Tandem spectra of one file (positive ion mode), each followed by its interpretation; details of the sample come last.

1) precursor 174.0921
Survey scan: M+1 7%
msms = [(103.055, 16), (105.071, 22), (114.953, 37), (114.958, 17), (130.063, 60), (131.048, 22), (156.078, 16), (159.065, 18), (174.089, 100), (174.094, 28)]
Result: Best ion formula, uncertain: C11H12NO+. A better scan would help confirm this. Eluted at 3.1 min. CE 15.

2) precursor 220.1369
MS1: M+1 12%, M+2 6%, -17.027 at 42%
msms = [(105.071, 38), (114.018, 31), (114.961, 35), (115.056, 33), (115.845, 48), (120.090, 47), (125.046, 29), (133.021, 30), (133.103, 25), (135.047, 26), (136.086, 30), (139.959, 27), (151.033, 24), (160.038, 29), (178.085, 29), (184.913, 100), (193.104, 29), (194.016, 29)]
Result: No annotation. Eluted at 3.4 min. CE 15.

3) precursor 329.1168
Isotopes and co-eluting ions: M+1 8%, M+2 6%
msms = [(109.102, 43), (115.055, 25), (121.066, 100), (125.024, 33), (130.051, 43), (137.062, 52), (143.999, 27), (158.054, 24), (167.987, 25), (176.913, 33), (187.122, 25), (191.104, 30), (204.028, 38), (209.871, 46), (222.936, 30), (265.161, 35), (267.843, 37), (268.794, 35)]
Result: By mass alone: 115.055 C9H7+, 109.102 C8H13+. Eluted at 3.4 min. CE 15.

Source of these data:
MS platform: Waters SYNAPT G2-S
